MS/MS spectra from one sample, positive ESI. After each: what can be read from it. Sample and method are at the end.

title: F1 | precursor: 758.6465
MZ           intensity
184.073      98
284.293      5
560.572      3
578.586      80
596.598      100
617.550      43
Precursor loses C6H10O5 to 596.598, C6H12O6 to 578.586. No confident formula. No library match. Retention 7.6 min.

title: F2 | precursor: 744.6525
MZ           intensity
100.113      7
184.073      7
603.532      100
Small ions: 100.113 C6H14N+. Ranked ion formulas (unconfirmed): C47H86NO5+, score 0.19. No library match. Retention 7.9 min.

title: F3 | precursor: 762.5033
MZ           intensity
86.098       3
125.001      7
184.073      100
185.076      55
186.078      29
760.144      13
Best ion formula, uncertain: C41H74NNaO8P+. Estimated probability 0.78. Retention 6.8 min.

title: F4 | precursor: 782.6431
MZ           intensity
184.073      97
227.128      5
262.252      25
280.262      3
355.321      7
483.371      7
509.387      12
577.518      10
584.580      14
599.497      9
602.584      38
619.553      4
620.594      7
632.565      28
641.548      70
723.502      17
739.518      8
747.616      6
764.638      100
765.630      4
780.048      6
Precursor loses H2O to 764.638, C6H12O6 to 602.584. No confident formula. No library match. Retention 7.6 min.

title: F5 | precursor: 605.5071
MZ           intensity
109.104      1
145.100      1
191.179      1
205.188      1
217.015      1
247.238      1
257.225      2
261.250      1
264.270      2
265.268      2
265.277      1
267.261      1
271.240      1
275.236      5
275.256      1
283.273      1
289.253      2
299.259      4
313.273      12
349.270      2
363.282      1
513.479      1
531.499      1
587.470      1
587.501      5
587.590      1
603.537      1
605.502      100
Precursor loses H2O to 587.501. Ranked ion formulas (unconfirmed): C33H69N2O7+, score 0.14. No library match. Retention 7.7 min.

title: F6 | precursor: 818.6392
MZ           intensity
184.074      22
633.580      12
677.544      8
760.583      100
Best ion formula, uncertain: C49H89NO6P+. Another ion of the same compound would help confirm this. Retention 7.2 min.

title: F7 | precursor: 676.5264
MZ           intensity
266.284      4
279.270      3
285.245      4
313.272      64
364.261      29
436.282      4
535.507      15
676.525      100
Precursor loses C2H8NO4P to 535.507. Fragment formulas: 535.507 C35H67O3+, 436.282 C21H43NO6P+, 364.261 C18H39NO4P+, 266.284 C18H36N+. Tentatively the lipid PE O-32:1 (C37H74NO7P, [M+H]+). Retention 7.2 min.

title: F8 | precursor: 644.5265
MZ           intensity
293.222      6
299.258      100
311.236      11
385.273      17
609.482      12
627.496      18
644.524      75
Main product ions: 627.496 C40H67O5+, 385.273 C25H37O3+, 311.236 C22H31O+, 299.258 C18H35O3+. Best ion formula, uncertain: C40H70NO5+. Retention 7.2 min.

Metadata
Source: Homo sapiens
Sample: material: cultured liver cells; method: positive mode QTOF; strain: HepG2
Title: Metabolomics Workbench ST000665 - GNPS - Nonalcoholic fatty liver disease (NAFLD) Studies
Keywords: Metabolomics Workbench, ST000665, MS analysis
